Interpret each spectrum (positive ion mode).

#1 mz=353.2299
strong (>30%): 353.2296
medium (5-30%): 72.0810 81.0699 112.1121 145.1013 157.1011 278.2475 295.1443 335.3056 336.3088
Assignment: Low-mass fragments fit 157.1011 C12H13+, 145.1013 C11H13+, 112.1121 C7H14N+, 81.0699 C6H9+, 72.0810 C4H10N+. Formula: undetermined. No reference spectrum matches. It comes off at 222 s.

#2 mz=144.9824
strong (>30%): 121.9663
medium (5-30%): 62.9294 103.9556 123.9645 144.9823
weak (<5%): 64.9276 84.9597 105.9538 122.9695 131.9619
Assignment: Reads as inorganic or metal-containing ion. (p = 0.80). It comes off at 223 s.

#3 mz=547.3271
strong (>30%): 299.1754 [C18H23N2O2+]
medium (5-30%): 121.1012 [C9H13+] 126.0220 191.0683 272.1111 300.1793 483.1884 513.2277 516.2432 547.3251 [C32H43N4O4+ precursor]
Assignment: Likely formula C32H42N4O4 ([M+H]+, ion C32H43N4O4+). A better scan would help confirm this. (p = 0.75). It comes off at 223 s.

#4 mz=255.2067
strong (>30%): 85.0285 [C4H5O2+ (C10H22N2 lost)] 89.0598 239.1493 255.2067 [C14H27N2O2+ precursor]
medium (5-30%): 60.0812 [C3H10N+ (C11H17NO2 lost)] 81.0700 [C6H9+ (C8H18N2O2 lost)] 109.1011 [C8H13+ (C6H14N2O2 lost)] 133.0863 165.1638 [C12H21+ (C2H6N2O2 lost)] 232.9282
Assignment: Tentative composition C14H27N2O2+. A better scan would help confirm this. (p = 0.82). It comes off at 224 s.

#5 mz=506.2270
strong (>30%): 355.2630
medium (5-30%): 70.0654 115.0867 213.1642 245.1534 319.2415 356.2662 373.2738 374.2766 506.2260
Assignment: Tentative composition C26H33N3NaO6+. This ion alone may not settle the call. It comes off at 225 s.

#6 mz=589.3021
strong (>30%): 333.1833 [C21H23N3O+•] 346.1912 [C22H24N3O+] 348.2069 [C22H26N3O+] 406.2119 [C24H28N3O3+ (C9H13NO3 lost)] 464.2177 [C26H30N3O5+ (C7H11NO lost)] 465.2237
medium (5-30%): 299.1388 [C17H19N2O3+] 392.1966 [C23H26N3O3+ (C10H15NO3 lost)] 421.2356 [C25H31N3O3+•] 466.2303
Assignment: Likely formula C33H40N4O6 ([M+H]+, ion C33H41N4O6+). Class: Tetrapyrroles and derivatives. (p = 0.83). It comes off at 225 s.
Structure candidates for C33H40N4O6 [M+H]+, most likely first: CC=C1C(=CC2=NC(=Cc3[nH]c(CC4NC(=O)C(CC)=C4C)c(C)c3CCC(=O)O)C(CCC(=O)O)=C2C)NC(=O)C1C (in silico) 10% | something else 90%

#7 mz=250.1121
strong (>30%): 182.0498 [C6H8N5S+ (C5H8 lost)] 250.1120 [C11H16N5S+ precursor]
medium (5-30%): 69.0701 [C5H9+ (C6H7N5S lost)] 183.0536 194.0498 [C7H8N5S+ (C4H8 lost)]
weak (<5%): 134.0463 165.0231 183.0466 184.0457 195.0531
Assignment: [M+H]+ of C11H15N5S; best candidate, uncertain: N-(3-methylbut-2-enyl)-2-methylsulfanyl-7H-purin-6-amine, CSc1nc(NCC=C(C)C)c2[nH]cnc2n1. (p = 0.62). It comes off at 225 s.
Structure candidates for C11H15N5S [M+H]+, most likely first: N-(3-methylbut-2-enyl)-2-methylsulfanyl-7H-purin-6-amine, CSc1nc(NCC=C(C)C)c2[nH]cnc2n1 62% | something else 38%

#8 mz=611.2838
strong (>30%): 180.1019 [C10H14NO2+] 202.0842 [C10H13NNaO2+] 277.1312 [C16H18N2NaO+] 278.1389 [C15H20NO4+] 279.1465 [C16H20N2NaO+] 311.1364 [C16H20N2NaO3+] 323.1366 [C17H20N2NaO3+] 370.1888 [C22H25N3NaO+] 399.2278 [C23H31N2O4+] 428.1944 [C24H27N3NaO3+ (C9H13NO3 lost)]
Assignment: Likely formula C33H40N4O6 ([M+Na]+, ion C33H40N4NaO6+). Class: Tetrapyrroles and derivatives. (p = 0.90). It comes off at 225 s.
Structure candidates for C33H40N4O6 [M+Na]+, most likely first: CC=C1C(=Cc2[nH]c(C=C3N=C(CC4NC(=O)C(CC)=C4C)C(C)=C3CCC(=O)O)c(CCC(=O)O)c2C)NC(=O)C1C (in silico) 10% | something else 90%

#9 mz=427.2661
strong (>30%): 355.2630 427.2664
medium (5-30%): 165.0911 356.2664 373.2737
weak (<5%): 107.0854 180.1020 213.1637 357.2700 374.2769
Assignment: Composition C21H40NaO7+; not identified further. This ion alone may not settle the call. It comes off at 226 s.

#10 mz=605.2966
strong (>30%): 180.1021 [C10H14NO2+] 303.1703 [C17H23N2O3+]
medium (5-30%): 124.0759 [C7H10NO+] 166.0863 [C9H12NO2+] 181.1055 287.1389 [C16H19N2O3+] 299.1388 [C17H19N2O3+] 303.1339 [C16H19N2O4+] 305.1497 [C16H21N2O4+] 480.2129 [C26H30N3O6+ (C7H11NO lost)]
Assignment: Likely formula C33H40N4O7 ([M+H]+, ion C33H41N4O7+). Class: Tetrapyrroles and derivatives. (p = 0.86). It comes off at 227 s.

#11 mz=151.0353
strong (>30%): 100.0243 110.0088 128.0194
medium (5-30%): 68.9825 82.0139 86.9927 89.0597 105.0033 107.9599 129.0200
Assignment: Probably not a sample metabolite as such: magnesium adduct ion, MgC5H7N2O2+. (p = 0.79). It comes off at 228 s.

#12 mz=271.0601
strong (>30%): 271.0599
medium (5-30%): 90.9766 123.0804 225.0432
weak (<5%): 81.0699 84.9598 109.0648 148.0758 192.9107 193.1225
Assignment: Tentative composition C15H11O5+. A better scan would help confirm this. It comes off at 228 s.

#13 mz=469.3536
strong (>30%): 429.2606
medium (5-30%): 81.0699 [C6H9+] 93.0698 [C7H9+] 95.0855 [C7H11+] 121.1014 [C9H13+] 126.0220 147.1169 [C11H15+] 161.1324 [C12H17+] 253.1947 [C19H25+] 430.2628
Assignment: Likely formula C27H48O6 ([M+H]+, ion C27H49O6+). Class: Steroids and steroid derivatives. A better scan would help confirm this. (p = 0.76). It comes off at 229 s.

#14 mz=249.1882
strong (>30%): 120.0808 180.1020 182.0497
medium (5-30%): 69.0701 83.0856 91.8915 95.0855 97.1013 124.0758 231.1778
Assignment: Precursor loses H2O to 231.1778. Formula: undetermined. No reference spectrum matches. It comes off at 231 s.

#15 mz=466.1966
strong (>30%): 110.0714 [C5H8N3+] 271.1075 [C15H15N2O3+ (C10H13NO3 lost)] 287.1390 [C16H19N2O3+ (C9H9NO3 lost)] 299.1390 [C17H19N2O3+ (C8H9NO3 lost)] 343.1280 [C18H19N2O5+ (C7H9NO lost)] 408.1912 [C23H26N3O4+ (C2H2O2 lost)]
medium (5-30%): 156.0767 [C6H10N3O2+] 272.1150 [C15H16N2O3+•] 301.1546 [C17H21N2O3+ (C8H7NO3 lost)] 450.2017
Assignment: Tentative composition C25H28N3O6+. (p = 0.70). It comes off at 232 s.
Structure candidates for C25H27N3O6 [M+H]+, most likely first: Uroerythrin, C=CC1=C(C)C(=O)N=C1C=c1[nH]c(=Cc2[nH]c(O)c(C)c2CCC(=O)O)c(CCC(=O)O)c1C 24% | C=CC1=C(C)C(=Cc2[nH]c(C=C3NC(=O)C(C)=C3CCC(=O)O)c(CCC(=O)O)c2C)NC1=O 18% | something else 58%

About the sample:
Source: Homo sapiens
Acquired on: Q Exactive
Study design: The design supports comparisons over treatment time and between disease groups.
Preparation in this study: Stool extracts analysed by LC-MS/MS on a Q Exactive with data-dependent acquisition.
Time: week 15
Clinical group: ulcerative colitis
Material: feces
Dataset: Untargeted Metabolomics Samples UCSD
Tags: untargeted metabolomics, LCMS
